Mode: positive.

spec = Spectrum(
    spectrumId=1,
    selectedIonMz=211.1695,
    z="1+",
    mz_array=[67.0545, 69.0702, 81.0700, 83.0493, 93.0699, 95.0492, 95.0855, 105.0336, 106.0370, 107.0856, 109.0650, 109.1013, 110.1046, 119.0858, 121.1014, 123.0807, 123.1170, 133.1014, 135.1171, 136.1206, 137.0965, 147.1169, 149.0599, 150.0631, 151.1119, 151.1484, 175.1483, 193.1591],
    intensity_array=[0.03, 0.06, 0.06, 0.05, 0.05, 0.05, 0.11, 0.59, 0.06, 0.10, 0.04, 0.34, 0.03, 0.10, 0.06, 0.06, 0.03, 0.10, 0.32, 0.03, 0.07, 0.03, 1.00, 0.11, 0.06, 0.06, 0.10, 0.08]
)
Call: Ion C13H23O2+, likely [M+H]+ of C13H22O2; structure open. RT 205 s.

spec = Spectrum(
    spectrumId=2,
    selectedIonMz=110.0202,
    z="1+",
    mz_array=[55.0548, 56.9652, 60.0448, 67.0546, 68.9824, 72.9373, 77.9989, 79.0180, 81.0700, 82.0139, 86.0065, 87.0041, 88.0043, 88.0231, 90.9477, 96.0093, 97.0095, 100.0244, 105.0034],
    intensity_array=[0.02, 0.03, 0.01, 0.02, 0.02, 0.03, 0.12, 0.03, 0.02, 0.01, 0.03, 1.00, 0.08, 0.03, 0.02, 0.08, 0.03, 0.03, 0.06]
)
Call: Likely magnesium adduct ion: MgC2H4N3O+. A better scan would help confirm this. Confidence 0.89. RT 205 s.

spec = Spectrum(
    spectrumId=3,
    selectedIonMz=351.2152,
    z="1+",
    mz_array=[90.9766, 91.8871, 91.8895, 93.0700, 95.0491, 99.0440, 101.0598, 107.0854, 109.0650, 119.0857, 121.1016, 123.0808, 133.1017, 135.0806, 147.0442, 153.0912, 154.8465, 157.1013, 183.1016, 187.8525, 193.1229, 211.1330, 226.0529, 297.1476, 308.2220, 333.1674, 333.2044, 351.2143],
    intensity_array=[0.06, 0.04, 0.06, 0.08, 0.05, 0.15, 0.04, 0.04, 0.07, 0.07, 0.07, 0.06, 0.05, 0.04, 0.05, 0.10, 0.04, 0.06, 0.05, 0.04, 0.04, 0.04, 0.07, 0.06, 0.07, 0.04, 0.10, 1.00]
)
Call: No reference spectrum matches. Candidate ion formulas, none certain: C18H32NaO5+ (71% of fragment height). Losses from the precursor: H2O to 333.2044. Small ions: 157.1013 C12H13+, 153.0912 C9H13O2+, 135.0806 C9H11O+, 133.1017 C10H13+, 123.0808 C8H11O+, 121.1016 C9H13+, 119.0857 C9H11+, 109.0650 C7H9O+, 107.0854 C8H11+, 101.0598 C5H9O2+, 99.0440 C5H7O2+, 95.0491 C6H7O+, 93.0700 C7H9+. RT 208 s.

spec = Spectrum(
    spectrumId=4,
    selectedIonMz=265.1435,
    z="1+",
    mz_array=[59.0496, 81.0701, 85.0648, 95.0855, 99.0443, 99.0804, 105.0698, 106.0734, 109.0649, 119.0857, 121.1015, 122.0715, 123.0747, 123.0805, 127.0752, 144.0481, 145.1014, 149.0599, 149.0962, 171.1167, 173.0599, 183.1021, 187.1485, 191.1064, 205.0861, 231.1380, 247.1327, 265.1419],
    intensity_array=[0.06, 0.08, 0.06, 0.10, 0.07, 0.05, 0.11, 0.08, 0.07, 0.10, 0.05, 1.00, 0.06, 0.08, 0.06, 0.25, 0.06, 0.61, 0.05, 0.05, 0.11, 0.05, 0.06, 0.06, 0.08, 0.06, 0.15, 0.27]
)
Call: Ion formula C15H21O4+; adduct and structure open. RT 208 s.

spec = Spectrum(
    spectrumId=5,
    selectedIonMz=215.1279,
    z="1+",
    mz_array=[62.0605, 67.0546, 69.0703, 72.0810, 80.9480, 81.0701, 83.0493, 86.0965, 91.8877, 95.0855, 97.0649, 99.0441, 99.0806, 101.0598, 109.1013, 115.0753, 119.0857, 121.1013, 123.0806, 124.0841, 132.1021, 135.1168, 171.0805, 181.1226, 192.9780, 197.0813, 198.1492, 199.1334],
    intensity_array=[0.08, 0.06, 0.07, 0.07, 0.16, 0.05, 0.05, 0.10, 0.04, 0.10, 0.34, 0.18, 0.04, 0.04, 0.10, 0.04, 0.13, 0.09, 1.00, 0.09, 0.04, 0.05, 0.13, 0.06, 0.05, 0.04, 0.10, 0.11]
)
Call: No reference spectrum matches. Formula: undetermined. Small ions: 135.1168 C10H15+, 123.0806 C8H11O+, 121.1013 C9H13+, 109.1013 C8H13+, 99.0441 C5H7O2+, 97.0649 C6H9O+, 95.0855 C7H11+, 86.0965 C5H12N+, 72.0810 C4H10N+, 69.0703 C5H9+, 67.0546 C5H7+, 62.0605 C2H8NO+. RT 208 s.

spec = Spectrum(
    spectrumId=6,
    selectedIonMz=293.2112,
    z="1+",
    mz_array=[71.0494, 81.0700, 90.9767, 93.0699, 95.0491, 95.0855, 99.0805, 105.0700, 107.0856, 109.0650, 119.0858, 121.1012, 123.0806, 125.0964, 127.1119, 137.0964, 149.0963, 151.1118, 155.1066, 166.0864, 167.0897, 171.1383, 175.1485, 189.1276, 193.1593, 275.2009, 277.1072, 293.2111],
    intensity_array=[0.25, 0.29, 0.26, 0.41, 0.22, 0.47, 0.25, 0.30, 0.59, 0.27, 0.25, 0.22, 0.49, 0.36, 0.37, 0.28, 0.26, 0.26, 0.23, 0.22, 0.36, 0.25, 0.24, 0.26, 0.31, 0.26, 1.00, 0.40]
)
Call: Ion C18H29O3+, likely [M+H]+ of C18H28O3; structure open. Confidence 0.91. RT 210 s.
Annotated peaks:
  m/z 293.2111 C18H29O3+ (precursor)
  m/z 275.2009 C18H27O2+ (loss of H2O)
  m/z 193.1593 C13H21O+
  m/z 189.1276 C13H17O+
  m/z 175.1485 C13H19+
  m/z 171.1383 C10H19O2+
  m/z 155.1066 C9H15O2+
  m/z 151.1118 C10H15O+
  m/z 149.0963 C10H13O+
  m/z 137.0964 C9H13O+
  m/z 127.1119 C8H15O+
  m/z 125.0964 C8H13O+
  m/z 123.0806 C8H11O+
  m/z 121.1012 C9H13+
  m/z 119.0858 C9H11+
  m/z 109.0650 C7H9O+
  m/z 107.0856 C8H11+
  m/z 105.0700 C8H9+
  m/z 99.0805 C6H11O+
  m/z 95.0855 C7H11+
  m/z 95.0491 C6H7O+
  m/z 93.0699 C7H9+
  m/z 81.0700 C6H9+
  m/z 71.0494 C4H7O+

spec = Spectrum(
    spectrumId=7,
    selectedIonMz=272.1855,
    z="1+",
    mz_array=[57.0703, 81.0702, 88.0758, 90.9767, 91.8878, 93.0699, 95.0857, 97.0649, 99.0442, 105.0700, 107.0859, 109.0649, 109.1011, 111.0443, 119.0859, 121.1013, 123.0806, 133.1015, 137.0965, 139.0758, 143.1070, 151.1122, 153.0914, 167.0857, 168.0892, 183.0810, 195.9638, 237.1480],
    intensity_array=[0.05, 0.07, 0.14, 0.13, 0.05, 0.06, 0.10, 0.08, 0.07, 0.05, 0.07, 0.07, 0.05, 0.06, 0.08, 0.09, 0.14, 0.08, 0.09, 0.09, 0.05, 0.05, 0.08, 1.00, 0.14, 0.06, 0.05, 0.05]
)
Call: Best ion formula, uncertain: C14H26NO4+. Some main peaks are unassigned, so the spectrum may be mixed. RT 212 s.

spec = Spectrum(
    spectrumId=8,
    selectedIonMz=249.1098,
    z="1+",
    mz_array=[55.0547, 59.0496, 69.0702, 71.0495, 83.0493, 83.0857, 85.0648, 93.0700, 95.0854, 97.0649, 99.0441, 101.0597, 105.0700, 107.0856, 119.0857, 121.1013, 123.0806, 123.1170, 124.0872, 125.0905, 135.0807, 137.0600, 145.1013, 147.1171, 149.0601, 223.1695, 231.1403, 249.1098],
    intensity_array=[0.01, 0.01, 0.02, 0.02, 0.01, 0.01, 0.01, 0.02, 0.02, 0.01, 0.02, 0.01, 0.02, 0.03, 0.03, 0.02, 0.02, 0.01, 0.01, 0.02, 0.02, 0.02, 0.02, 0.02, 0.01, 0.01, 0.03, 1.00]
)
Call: Best ion formula, uncertain: C12H18NaO4+. Confidence 0.55. RT 213 s.
Annotated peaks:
  m/z 249.1098 C12H18NaO4+ (precursor)
  m/z 149.0601 C9H9O2+
  m/z 147.1171 C11H15+
  m/z 145.1013 C11H13+
  m/z 137.0600 C8H9O2+
  m/z 135.0807 C9H11O+
  m/z 123.1170 C9H15+
  m/z 123.0806 C8H11O+
  m/z 121.1013 C9H13+
  m/z 119.0857 C9H11+
  m/z 107.0856 C8H11+
  m/z 105.0700 C8H9+
  m/z 101.0597 C5H9O2+
  m/z 99.0441 C5H7O2+
  m/z 97.0649 C6H9O+
  m/z 95.0854 C7H11+
  m/z 93.0700 C7H9+
  m/z 85.0648 C5H9O+
  m/z 83.0857 C6H11+
  m/z 83.0493 C5H7O+
  m/z 71.0495 C4H7O+
  m/z 69.0702 C5H9+
  m/z 59.0496 C3H7O+
  m/z 55.0547 C4H7+

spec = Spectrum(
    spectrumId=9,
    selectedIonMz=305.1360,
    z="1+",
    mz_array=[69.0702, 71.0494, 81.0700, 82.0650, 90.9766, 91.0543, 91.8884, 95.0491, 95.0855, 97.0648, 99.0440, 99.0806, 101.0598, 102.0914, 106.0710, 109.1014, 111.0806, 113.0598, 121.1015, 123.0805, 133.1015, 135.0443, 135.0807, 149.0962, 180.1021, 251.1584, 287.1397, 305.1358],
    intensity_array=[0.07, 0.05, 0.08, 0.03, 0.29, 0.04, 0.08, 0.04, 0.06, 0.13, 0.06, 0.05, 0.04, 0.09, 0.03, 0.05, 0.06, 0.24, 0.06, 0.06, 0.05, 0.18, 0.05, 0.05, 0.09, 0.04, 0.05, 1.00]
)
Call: Best ion formula, uncertain: C15H22NaO5+. Confidence 0.66. RT 214 s.
Annotated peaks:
  m/z 305.1358 C15H22NaO5+ (precursor)
  m/z 149.0962 C10H13O+
  m/z 135.0807 C9H11O+
  m/z 135.0443 C8H7O2+
  m/z 133.1015 C10H13+
  m/z 123.0805 C8H11O+
  m/z 121.1015 C9H13+
  m/z 113.0598 C6H9O2+
  m/z 111.0806 C7H11O+
  m/z 109.1014 C8H13+
  m/z 101.0598 C5H9O2+
  m/z 99.0806 C6H11O+
  m/z 99.0440 C5H7O2+
  m/z 97.0648 C6H9O+
  m/z 95.0855 C7H11+
  m/z 95.0491 C6H7O+
  m/z 91.0543 C7H7+
  m/z 81.0700 C6H9+
  m/z 71.0494 C4H7O+
  m/z 69.0702 C5H9+
Ranked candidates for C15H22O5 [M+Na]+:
  Octyl gallate, CCCCCCCCOC(=O)c1cc(O)c(O)c(O)c1, p=0.26
  something else, p=0.74

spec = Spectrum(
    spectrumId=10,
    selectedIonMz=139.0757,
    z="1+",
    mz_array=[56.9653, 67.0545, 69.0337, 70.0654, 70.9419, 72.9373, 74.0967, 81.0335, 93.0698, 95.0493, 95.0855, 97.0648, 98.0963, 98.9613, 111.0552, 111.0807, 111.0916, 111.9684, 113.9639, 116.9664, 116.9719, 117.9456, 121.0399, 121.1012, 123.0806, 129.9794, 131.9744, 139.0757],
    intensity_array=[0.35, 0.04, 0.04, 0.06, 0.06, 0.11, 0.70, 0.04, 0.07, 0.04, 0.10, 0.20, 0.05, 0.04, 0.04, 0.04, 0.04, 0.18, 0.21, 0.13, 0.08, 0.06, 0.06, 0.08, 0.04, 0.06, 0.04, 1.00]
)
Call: Ion formula C8H11O2+; adduct and structure open. Possibly formed in the source. RT 215 s.

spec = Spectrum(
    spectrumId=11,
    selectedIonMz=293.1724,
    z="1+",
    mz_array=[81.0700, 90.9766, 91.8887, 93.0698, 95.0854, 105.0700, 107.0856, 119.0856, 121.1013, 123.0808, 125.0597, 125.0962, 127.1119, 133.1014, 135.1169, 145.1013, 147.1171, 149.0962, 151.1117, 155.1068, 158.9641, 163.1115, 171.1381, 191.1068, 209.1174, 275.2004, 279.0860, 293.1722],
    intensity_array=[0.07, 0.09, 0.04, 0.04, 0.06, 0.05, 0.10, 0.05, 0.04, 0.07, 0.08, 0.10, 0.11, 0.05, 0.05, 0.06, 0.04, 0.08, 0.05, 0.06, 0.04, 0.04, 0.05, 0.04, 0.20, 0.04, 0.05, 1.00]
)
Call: Best ion formula, uncertain: C15H26NaO4+. This spectrum alone may not be enough to confirm it. Confidence 0.76. RT 215 s.
Annotated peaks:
  m/z 293.1722 C15H26NaO4+ (precursor)
  m/z 209.1174 C12H17O3+ (loss of C3H9NaO)
  m/z 191.1068 C12H15O2+
  m/z 171.1381 C10H19O2+
  m/z 163.1115 C11H15O+
  m/z 155.1068 C9H15O2+
  m/z 151.1117 C10H15O+
  m/z 149.0962 C10H13O+
  m/z 147.1171 C11H15+
  m/z 145.1013 C11H13+
  m/z 135.1169 C10H15+
  m/z 133.1014 C10H13+
  m/z 127.1119 C8H15O+
  m/z 125.0962 C8H13O+
  m/z 125.0597 C7H9O2+
  m/z 123.0808 C8H11O+
  m/z 121.1013 C9H13+
  m/z 119.0856 C9H11+
  m/z 107.0856 C8H11+
  m/z 105.0700 C8H9+
  m/z 95.0854 C7H11+
  m/z 93.0698 C7H9+
  m/z 81.0700 C6H9+

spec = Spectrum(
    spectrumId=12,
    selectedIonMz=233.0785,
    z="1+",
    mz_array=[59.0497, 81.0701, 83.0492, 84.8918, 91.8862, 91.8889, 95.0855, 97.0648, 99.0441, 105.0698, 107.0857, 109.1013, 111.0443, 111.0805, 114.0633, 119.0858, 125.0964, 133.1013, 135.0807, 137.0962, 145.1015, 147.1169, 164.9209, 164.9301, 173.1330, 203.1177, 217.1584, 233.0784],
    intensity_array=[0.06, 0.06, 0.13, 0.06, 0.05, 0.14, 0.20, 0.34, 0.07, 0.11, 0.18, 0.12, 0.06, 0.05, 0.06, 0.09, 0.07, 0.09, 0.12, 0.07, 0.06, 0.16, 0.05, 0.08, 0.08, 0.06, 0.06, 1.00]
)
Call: Ion C11H14NaO4+, likely [M+Na]+ of C11H14O4; structure open. A better scan would help confirm this. Confidence 0.75. RT 216 s.
Annotated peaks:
  m/z 233.0784 C11H14NaO4+ (precursor)
  m/z 137.0962 C9H13O+ (loss of C2HNaO3)
  m/z 135.0807 C9H11O+ (loss of C2H3NaO3)
  m/z 125.0964 C8H13O+
  m/z 119.0858 C9H11+
  m/z 111.0805 C7H11O+
  m/z 111.0443 C6H7O2+
  m/z 109.1013 C8H13+
  m/z 107.0857 C8H11+
  m/z 105.0698 C8H9+
  m/z 99.0441 C5H7O2+
  m/z 97.0648 C6H9O+
  m/z 95.0855 C7H11+
  m/z 83.0492 C5H7O+
  m/z 81.0701 C6H9+
  m/z 59.0497 C3H7O+
Ranked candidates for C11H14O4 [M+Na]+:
  COc1ccc(CCC(=O)O)cc1OC, p=0.12
  something else, p=0.88

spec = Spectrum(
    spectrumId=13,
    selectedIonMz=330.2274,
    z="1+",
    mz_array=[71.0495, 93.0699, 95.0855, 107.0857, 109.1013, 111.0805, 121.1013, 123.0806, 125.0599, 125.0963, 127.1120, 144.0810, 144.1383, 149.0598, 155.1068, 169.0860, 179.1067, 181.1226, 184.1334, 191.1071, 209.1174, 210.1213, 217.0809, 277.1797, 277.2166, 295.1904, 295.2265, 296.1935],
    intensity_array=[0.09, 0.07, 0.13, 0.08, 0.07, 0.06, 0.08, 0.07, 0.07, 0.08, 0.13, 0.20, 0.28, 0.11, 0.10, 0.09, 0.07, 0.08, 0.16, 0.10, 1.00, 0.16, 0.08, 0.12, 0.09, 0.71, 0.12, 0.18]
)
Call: Ion formula C17H32NO5+; adduct and structure open. Confidence 0.96. RT 217 s.
Annotated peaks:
  m/z 295.1904 C17H27O4+ (loss of H2O + NH3)
  m/z 277.1797 C17H25O3+ (loss of 2 H2O + NH3)
  m/z 184.1334 C10H18NO2+
  m/z 181.1226 C11H17O2+
  m/z 179.1067 C11H15O2+
  m/z 169.0860 C9H13O3+
  m/z 155.1068 C9H15O2+
  m/z 149.0598 C9H9O2+
  m/z 127.1120 C8H15O+
  m/z 125.0963 C8H13O+
  m/z 125.0599 C7H9O2+
  m/z 123.0806 C8H11O+
  m/z 121.1013 C9H13+
  m/z 111.0805 C7H11O+
  m/z 109.1013 C8H13+
  m/z 107.0857 C8H11+
  m/z 95.0855 C7H11+
  m/z 93.0699 C7H9+
  m/z 71.0495 C4H7O+

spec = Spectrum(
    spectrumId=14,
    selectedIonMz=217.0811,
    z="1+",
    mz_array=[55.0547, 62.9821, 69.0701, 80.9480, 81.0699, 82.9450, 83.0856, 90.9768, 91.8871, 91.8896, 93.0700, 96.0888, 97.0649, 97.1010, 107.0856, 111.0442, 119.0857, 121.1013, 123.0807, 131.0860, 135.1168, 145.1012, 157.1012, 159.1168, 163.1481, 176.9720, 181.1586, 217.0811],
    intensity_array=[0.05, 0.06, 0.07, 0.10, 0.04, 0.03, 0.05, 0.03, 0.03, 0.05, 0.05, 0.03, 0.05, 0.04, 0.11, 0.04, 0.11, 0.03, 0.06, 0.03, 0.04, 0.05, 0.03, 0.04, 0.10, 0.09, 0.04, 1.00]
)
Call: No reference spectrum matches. Formula: undetermined. Small ions: 157.1012 C12H13+, 131.0860 C10H11+, 111.0442 C6H7O2+, 55.0547 C4H7+. RT 218 s.

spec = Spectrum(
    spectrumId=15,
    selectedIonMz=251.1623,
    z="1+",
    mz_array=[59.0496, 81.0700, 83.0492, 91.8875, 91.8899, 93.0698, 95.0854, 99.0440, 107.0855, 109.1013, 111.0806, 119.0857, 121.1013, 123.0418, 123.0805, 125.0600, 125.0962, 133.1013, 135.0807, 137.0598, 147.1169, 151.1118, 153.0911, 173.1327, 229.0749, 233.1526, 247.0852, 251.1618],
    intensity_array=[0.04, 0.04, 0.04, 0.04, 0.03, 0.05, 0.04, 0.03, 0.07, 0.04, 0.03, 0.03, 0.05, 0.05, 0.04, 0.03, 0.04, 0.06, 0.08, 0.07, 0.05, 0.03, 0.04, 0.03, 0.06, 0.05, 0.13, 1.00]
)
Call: Best ion formula, uncertain: C13H24NaO3+. Confidence 0.77. RT 219 s.
Annotated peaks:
  m/z 251.1618 C13H24NaO3+ (precursor)
  m/z 173.1327 C13H17+ (loss of H7NaO3)
  m/z 153.0911 C9H13O2+ (loss of C4H11NaO)
  m/z 151.1118 C10H15O+
  m/z 147.1169 C11H15+
  m/z 135.0807 C9H11O+
  m/z 133.1013 C10H13+
  m/z 125.0962 C8H13O+
  m/z 125.0600 C7H9O2+
  m/z 123.0805 C8H11O+
  m/z 123.0418 C5H8NaO2+
  m/z 121.1013 C9H13+
  m/z 119.0857 C9H11+
  m/z 111.0806 C7H11O+
  m/z 109.1013 C8H13+
  m/z 107.0855 C8H11+
  m/z 99.0440 C5H7O2+
  m/z 95.0854 C7H11+
  m/z 93.0698 C7H9+
  m/z 83.0492 C5H7O+
  m/z 81.0700 C6H9+
  m/z 59.0496 C3H7O+

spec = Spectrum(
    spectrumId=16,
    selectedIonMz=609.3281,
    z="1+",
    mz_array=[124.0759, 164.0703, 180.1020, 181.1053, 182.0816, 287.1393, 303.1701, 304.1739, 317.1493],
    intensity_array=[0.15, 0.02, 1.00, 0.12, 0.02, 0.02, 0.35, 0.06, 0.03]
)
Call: Best ion formula, uncertain: C33H45N4O7+. Class: Tetrapyrroles and derivatives. Confidence 0.87. RT 220 s.
Annotated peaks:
  m/z 303.1701 C17H23N2O3+
  m/z 180.1020 C10H14NO2+
  m/z 124.0759 C7H10NO+

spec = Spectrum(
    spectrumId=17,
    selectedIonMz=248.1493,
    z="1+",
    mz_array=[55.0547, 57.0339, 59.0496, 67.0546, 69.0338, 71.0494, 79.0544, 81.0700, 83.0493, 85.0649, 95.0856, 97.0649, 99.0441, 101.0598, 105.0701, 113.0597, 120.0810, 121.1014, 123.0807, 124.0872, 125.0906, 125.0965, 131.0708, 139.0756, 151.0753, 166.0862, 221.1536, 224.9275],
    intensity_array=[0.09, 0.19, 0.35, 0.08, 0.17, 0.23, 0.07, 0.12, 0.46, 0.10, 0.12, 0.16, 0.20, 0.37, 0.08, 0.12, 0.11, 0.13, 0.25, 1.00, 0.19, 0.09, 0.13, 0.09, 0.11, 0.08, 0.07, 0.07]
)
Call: Ion C11H22NO5+, likely [M+NH4]+ of C11H18O5; structure open. Confidence 0.71. RT 220 s.
Annotated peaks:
  m/z 166.0862 C9H12NO2+ (loss of C2H10O3)
  m/z 151.0753 C9H11O2+ (loss of C2H11NO3)
  m/z 139.0756 C8H11O2+
  m/z 131.0708 C6H11O3+
  m/z 125.0965 C8H13O+
  m/z 123.0807 C8H11O+
  m/z 121.1014 C9H13+
  m/z 113.0597 C6H9O2+
  m/z 105.0701 C8H9+
  m/z 101.0598 C5H9O2+
  m/z 99.0441 C5H7O2+
  m/z 97.0649 C6H9O+
  m/z 95.0856 C7H11+
  m/z 85.0649 C5H9O+
  m/z 83.0493 C5H7O+
  m/z 81.0700 C6H9+
  m/z 79.0544 C6H7+
  m/z 71.0494 C4H7O+
  m/z 69.0338 C4H5O+
  m/z 67.0546 C5H7+
  m/z 59.0496 C3H7O+
  m/z 57.0339 C3H5O+
  m/z 55.0547 C4H7+

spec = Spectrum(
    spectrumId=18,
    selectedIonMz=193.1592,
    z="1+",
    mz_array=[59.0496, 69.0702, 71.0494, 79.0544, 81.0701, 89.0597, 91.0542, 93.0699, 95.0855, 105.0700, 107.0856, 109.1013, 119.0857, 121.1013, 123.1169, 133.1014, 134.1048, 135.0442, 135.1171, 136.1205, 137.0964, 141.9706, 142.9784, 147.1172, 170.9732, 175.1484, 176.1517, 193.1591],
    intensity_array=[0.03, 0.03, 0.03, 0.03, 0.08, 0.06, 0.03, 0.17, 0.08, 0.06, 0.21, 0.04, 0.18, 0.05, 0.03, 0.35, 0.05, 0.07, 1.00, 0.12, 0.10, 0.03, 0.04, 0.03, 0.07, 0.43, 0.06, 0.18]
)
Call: Ion C13H21O+, likely [M+H]+ of C13H20O; structure open. Confidence 0.79. RT 221 s.
Annotated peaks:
  m/z 193.1591 C13H21O+ (precursor)
  m/z 175.1484 C13H19+ (loss of H2O)
  m/z 137.0964 C9H13O+ (loss of C4H8)
  m/z 135.1171 C10H15+ (loss of C3H6O)
  m/z 133.1014 C10H13+ (loss of C3H8O)
  m/z 121.1013 C9H13+ (loss of C4H8O)
  m/z 119.0857 C9H11+ (loss of C4H10O)
  m/z 107.0856 C8H11+ (loss of C5H10O)
  m/z 105.0700 C8H9+ (loss of C5H12O)
  m/z 95.0855 C7H11+ (loss of C6H10O)
  m/z 93.0699 C7H9+
  m/z 81.0701 C6H9+
Ranked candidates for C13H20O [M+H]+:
  Ionone, CC(=O)C=CC1C(C)=CCCC1(C)C, p=0.10
  1-(3-methyl-6-prop-1-en-2-ylcyclohex-2-en-1-yl)propan-2-one, C=C(C)C1CCC(C)=CC1CC(C)=O, p=0.05
  pseudoionone, CC(=O)C=CC=C(C)CCC=C(C)C, p=0.04
  something else, p=0.81

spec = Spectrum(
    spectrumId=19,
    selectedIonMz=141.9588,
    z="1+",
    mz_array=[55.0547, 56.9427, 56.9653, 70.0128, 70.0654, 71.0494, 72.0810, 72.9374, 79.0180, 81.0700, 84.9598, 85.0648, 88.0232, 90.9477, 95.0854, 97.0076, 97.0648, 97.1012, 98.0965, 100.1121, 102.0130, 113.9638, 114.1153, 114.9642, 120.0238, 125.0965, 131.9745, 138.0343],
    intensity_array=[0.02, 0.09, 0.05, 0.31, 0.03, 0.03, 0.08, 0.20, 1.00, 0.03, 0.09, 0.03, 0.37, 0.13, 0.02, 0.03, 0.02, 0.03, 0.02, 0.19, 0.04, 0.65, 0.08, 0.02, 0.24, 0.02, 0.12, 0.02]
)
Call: Likely iron adduct ion: FeC3H4NO2+. Confidence 0.97. RT 221 s.

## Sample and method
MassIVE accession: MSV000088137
